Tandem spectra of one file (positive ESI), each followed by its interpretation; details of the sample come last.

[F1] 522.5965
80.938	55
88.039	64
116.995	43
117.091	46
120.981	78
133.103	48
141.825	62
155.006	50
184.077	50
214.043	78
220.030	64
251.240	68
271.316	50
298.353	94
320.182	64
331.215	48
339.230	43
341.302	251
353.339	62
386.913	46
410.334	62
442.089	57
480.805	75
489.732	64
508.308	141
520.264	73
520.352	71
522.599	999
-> Ion formula probably C36H76N+. RT 415 s.

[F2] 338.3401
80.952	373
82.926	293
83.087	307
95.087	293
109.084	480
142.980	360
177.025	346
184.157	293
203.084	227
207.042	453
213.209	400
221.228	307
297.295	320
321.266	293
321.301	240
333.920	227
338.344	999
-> Ion formula probably C22H44NO+. A better scan would help confirm this. RT 418 s.

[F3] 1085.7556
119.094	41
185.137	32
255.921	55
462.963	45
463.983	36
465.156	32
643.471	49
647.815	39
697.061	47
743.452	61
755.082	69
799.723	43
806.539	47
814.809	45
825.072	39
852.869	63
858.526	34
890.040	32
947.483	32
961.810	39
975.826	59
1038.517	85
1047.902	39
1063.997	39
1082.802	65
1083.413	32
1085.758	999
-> The ion is C54H110NaO19+. Another ion of the same compound would help confirm this. RT 411 s.

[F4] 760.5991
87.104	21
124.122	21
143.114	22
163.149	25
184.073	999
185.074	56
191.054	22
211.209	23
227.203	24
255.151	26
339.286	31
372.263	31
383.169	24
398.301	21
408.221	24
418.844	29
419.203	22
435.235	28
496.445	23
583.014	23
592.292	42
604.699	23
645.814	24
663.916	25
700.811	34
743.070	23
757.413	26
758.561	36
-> A weak lead: SM 36:3;O3, C41H79N2O7P, [M+NH4]+. A better scan would help confirm this. Confidence 0.56. RT 413 s.

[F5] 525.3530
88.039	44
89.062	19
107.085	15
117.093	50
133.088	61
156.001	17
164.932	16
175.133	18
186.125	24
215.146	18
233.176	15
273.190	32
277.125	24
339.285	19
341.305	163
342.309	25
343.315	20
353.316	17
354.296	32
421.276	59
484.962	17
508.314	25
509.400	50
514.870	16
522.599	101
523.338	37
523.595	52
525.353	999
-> Fragments with one fitting formula: 107.085 C8H11+, 88.039 C3H6NO2+. RT 398 s.

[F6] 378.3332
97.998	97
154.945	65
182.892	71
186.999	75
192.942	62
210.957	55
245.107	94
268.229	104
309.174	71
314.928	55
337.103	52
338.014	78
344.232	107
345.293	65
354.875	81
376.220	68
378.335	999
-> The ion is C22H45NNaO2+. Another ion of the same compound would help confirm this. RT 418 s.

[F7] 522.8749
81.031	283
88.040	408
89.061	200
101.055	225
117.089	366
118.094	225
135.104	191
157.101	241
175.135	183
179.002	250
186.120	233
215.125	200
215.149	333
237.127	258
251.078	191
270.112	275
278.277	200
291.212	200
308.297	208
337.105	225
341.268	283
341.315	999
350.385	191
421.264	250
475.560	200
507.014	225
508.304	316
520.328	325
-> Fragments with one fitting formula: 157.101 C12H13+, 88.040 C3H6NO2+. RT 398 s.

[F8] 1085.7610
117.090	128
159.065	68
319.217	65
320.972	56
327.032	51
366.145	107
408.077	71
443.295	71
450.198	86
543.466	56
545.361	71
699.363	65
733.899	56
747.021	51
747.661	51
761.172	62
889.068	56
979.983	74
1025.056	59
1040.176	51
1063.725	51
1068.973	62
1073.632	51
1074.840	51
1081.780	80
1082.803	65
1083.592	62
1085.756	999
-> Ion formula probably C54H110NaO19+. Another ion of the same compound would help confirm this. RT 411 s.

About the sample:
Mass spectrometer: impact
Study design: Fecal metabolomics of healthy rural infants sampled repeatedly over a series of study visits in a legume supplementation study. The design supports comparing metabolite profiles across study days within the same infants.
Run type: blank
Method: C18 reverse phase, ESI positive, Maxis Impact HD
Data set: Malawi Legume Study
Keywords: Stool, metabolomics
